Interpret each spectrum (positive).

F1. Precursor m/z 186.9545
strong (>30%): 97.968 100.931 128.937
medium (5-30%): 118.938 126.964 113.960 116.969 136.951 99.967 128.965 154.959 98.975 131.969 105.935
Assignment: Likely inorganic or metal-containing ion. Estimated probability 0.80. Elutes at 1.0 min.

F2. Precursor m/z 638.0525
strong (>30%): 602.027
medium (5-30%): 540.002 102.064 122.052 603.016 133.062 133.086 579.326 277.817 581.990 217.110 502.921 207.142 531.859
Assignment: Neutral losses: H2O + NH3 to 603.016, C4H8 to 581.990. Formula: undetermined. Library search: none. Elutes at 4.2 min.

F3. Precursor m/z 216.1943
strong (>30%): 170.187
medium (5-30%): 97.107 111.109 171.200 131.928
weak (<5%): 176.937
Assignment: Tentative composition C12H26NO2+. This scan alone may not settle the call. Elutes at 4.3 min.

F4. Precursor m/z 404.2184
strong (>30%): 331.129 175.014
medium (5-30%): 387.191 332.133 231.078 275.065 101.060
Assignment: Likely metal adduct ion. Estimated probability 0.57. Elutes at 5.3 min.

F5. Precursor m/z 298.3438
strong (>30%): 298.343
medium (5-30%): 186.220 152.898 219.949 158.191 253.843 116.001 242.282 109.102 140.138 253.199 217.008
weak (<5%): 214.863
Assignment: Neutral losses: C4H8 to 242.282. Formula: undetermined. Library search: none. Elutes at 6.3 min.

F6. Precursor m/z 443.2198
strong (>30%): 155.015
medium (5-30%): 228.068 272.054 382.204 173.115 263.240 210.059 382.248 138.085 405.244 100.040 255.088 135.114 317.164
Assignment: By mass alone: 100.040 C4H6NO2+. Formula: undetermined. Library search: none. Elutes at 6.6 min.

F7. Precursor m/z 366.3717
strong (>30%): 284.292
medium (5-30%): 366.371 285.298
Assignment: C24H48NO+; most likely C24H47NO as [M+H]+. No structure assigned. This scan alone may not settle the call. Estimated probability 0.79. Elutes at 9.0 min.
Chance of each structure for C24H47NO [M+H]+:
0.23 N-cyclohexyloctadecanamide, CCCCCCCCCCCCCCCCCC(=O)NC1CCCCC1
0.77 other
Peak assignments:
m/z 366.371 C24H48NO+ precursor
m/z 284.292 C18H38NO+ loss of C6H10

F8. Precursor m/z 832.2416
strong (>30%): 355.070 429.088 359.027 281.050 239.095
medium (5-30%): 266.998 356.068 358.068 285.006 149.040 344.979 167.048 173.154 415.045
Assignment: By mass alone: 173.154 C10H21O2+. Formula: undetermined. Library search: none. Elutes at 10.7 min.

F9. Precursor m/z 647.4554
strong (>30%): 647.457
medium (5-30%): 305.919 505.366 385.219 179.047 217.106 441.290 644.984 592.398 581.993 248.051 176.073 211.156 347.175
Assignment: Tentative composition C42H64O3P+. This spectrum alone may not be enough to confirm it. Elutes at 11.6 min.

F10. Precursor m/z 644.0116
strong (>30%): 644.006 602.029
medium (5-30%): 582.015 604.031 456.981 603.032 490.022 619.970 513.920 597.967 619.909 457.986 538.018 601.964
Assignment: Neutral losses: C3H6 to 601.964, C2H6O to 597.967. Formula: undetermined. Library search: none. Elutes at 14.0 min.

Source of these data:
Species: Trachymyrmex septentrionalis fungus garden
Mass spectrometer: maXis
Method: C18 UHPLC, maXis Q-TOF ESI
Extract: DCM:MeOH 2:1
Material: fungus garden
Project: 20180213 NSF FGA metadata MassIVE
